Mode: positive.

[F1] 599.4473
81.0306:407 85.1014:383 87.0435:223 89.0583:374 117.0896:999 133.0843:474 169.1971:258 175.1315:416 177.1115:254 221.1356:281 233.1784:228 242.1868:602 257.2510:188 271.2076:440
Small ions: 87.0435 C4H7O2+, 85.1014 C6H13+. Formula: undetermined. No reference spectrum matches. Retention time: 567 s.

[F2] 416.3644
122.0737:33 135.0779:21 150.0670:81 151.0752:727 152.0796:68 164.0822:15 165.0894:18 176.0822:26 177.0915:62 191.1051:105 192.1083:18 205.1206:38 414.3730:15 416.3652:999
Tentative formulas, best first: C24H51NO2P+, score 0.09. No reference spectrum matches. Retention time: 565 s.

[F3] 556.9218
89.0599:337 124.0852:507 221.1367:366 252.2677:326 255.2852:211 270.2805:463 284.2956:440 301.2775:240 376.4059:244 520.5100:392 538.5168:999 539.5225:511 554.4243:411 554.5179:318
Small ions: 89.0599 C4H9O2+. Formula: undetermined. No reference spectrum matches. Retention time: 562 s.

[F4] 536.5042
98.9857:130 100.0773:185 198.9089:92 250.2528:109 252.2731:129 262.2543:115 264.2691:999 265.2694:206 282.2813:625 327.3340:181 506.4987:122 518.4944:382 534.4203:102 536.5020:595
Likely formula C34H65NO3 ([M+H]+, ion C34H66NO3+). Retention time: 572 s.

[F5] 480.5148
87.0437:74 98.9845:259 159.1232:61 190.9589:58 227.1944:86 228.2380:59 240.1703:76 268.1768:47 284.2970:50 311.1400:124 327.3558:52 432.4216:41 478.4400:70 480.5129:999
Best ion formula, uncertain: C32H66NO+. A better scan would help confirm this. Retention time: 569 s.

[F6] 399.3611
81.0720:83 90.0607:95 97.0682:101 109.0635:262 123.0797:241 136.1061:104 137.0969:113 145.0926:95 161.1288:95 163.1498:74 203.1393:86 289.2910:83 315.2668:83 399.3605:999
Best ion formula, uncertain: C28H47O+. Retention time: 575 s.

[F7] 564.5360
121.1017:26[C9H13+] 247.2414:36[C18H31+] 265.2536:51[C18H33O+] 282.2780:287[C18H36NO+] 283.2824:52 300.2909:28[C18H38NO2+] 310.3138:57 311.3165:32 529.4977:53[C36H65O2+ loss of H2O + NH3] 546.5256:449[C36H68NO2+ loss of H2O] 547.5281:169 548.5297:27 561.3217:35 564.5349:999[precursor]
Probably Cer 36:2;O2, C36H69NO3, as [M+H]+. Confidence 0.77. Retention time: 560 s.

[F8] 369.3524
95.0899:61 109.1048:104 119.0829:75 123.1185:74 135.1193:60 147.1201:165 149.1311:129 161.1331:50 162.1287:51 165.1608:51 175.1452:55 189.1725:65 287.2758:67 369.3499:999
The ion is C27H45+. Retention time: 576 s.

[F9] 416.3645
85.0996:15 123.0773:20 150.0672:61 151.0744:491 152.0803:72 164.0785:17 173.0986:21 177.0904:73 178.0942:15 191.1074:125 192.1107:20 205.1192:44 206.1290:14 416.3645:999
Tentative formulas, best first: C24H51NO2P+, score 0.10. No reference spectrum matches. Retention time: 566 s.

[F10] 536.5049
100.0738:103 101.0785:101 252.2686:241[C17H34N+] 262.2472:117 264.2679:999[C18H34N+] 265.2687:111 270.2451:103 282.2742:500 461.3195:101 506.4981:133 518.4951:218[C34H64NO2+ loss of H2O] 519.4980:184 534.9179:107 536.4987:463[precursor]
Likely formula C34H65NO3 ([M+H]+, ion C34H66NO3+). Confidence 0.94. Retention time: 570 s.

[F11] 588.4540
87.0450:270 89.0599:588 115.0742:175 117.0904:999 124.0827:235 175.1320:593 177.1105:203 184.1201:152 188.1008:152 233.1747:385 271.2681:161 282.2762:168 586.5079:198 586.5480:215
Small ions: 89.0599 C4H9O2+. Formula: undetermined. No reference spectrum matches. Retention time: 568 s.

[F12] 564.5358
117.0920:55 135.1180:52 247.2426:78[C18H31+] 265.2520:74[C18H33O+] 282.2781:663[C18H36NO+] 283.2804:125 310.3108:263[C20H40NO+] 311.3173:60 327.3337:73 529.5017:80 546.5256:460[C36H68NO2+ loss of H2O] 547.5255:192 561.3269:64 564.5355:999[precursor]
Probably Cer 36:2;O2, C36H69NO3, as [M+H]+. Confidence 0.75. Retention time: 560 s.

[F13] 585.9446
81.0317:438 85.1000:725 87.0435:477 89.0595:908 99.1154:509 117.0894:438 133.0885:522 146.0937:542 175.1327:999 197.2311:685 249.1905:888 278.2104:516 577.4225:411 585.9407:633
Small ions: 89.0595 C4H9O2+, 87.0435 C4H7O2+, 85.1000 C6H13+. Formula: undetermined. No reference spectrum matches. Retention time: 572 s.

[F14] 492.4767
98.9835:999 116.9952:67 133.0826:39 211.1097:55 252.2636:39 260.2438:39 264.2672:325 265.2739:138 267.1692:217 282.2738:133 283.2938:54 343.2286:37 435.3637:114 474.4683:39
The ion is C32H62NO2+. Much of the strong signal is not assigned to this ion. Retention time: 561 s.

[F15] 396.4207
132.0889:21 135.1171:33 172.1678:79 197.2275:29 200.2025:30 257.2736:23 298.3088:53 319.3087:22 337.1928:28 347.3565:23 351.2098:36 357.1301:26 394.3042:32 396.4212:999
The ion is C26H54NO+. A better scan would help confirm this. Retention time: 562 s.

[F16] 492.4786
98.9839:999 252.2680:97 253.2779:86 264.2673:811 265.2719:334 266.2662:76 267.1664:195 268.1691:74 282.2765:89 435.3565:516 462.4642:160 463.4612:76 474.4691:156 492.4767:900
The ion is C32H62NO2+. Much of the strong signal is not assigned to this ion. Retention time: 560 s.

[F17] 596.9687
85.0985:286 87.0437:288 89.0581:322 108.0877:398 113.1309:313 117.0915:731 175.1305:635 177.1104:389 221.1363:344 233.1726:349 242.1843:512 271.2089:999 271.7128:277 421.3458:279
Small ions: 117.0915 C6H13O2+, 87.0437 C4H7O2+. Formula: undetermined. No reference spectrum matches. Retention time: 569 s.

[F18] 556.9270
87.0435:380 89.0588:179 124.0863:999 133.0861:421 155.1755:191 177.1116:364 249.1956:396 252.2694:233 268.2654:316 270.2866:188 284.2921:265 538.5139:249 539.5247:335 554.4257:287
Small ions: 133.0861 C6H13O3+, 124.0863 C6H10N3+, 89.0588 C4H9O2+, 87.0435 C4H7O2+. Formula: undetermined. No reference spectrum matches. Retention time: 564 s.

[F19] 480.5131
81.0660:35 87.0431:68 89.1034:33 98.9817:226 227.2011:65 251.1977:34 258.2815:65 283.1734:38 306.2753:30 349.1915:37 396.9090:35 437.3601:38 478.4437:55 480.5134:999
Best ion formula, uncertain: C32H66NO+. A better scan would help confirm this. Retention time: 571 s.

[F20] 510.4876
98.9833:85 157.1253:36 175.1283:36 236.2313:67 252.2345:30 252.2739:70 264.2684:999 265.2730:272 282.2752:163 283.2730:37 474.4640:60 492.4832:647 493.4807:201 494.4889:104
The ion is C32H64NO3+. A better scan would help confirm this. Retention time: 561 s.

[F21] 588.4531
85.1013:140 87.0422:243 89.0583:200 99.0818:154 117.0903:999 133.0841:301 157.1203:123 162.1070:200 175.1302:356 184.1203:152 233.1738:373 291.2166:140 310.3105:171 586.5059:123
Small ions: 85.1013 C6H13+. Formula: undetermined. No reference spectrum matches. Retention time: 569 s.

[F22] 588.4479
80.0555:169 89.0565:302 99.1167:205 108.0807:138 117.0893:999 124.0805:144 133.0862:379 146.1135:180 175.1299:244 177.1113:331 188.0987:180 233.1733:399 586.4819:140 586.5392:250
Best ion formula, uncertain: C32H62NO8+. Much of the strong signal is not assigned to this ion. Retention time: 569 s.

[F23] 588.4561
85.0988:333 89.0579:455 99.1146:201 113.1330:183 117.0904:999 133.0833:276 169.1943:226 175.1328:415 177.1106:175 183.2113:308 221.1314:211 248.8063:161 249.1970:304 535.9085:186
Small ions: 169.1943 C12H25+, 113.1330 C8H17+. Formula: undetermined. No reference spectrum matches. Retention time: 570 s.

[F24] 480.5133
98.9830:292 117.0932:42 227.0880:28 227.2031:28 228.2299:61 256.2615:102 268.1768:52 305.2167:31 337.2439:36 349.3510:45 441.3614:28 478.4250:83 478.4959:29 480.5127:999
Best ion formula, uncertain: C32H66NO+. A better scan would help confirm this. Retention time: 570 s.

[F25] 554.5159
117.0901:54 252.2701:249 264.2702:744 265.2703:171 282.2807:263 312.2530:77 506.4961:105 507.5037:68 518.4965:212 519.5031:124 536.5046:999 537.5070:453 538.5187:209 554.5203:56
The ion is C34H68NO4+. A better scan would help confirm this. Retention time: 570 s.

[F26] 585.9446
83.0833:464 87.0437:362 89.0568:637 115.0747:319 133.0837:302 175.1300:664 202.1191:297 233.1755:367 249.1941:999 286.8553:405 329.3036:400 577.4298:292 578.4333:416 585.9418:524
Small ions: 87.0437 C4H7O2+. Formula: undetermined. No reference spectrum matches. Retention time: 571 s.

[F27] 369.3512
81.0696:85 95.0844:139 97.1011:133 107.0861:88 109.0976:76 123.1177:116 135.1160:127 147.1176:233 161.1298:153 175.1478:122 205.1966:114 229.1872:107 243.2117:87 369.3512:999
The ion is C27H45+. Retention time: 575 s.

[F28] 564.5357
83.0840:20 121.0989:20 247.2422:23[C18H31+] 265.2502:30 282.2791:165[C18H36NO+] 283.2830:35 299.3045:26 300.2909:19[C18H38NO2+] 310.3097:26[C20H40NO+] 529.5016:31 546.5259:403[C36H68NO2+ loss of H2O] 547.5280:155 561.3267:23 564.5355:999[precursor]
Probably Cer 36:2;O2, C36H69NO3, as [M+H]+. Confidence 0.78. Retention time: 561 s.

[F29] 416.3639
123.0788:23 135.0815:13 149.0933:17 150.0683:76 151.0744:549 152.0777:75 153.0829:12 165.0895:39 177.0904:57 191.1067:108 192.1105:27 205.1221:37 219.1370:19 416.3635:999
Tentative formulas, best first: C26H46N3O+, score 0.08. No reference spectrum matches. Retention time: 566 s.

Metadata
Sample origin: Homo sapiens
Instrument: maXis
Study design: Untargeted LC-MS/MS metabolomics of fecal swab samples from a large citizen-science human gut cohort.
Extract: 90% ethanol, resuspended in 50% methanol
Material: feces
Project: AmericanGut3K dataset
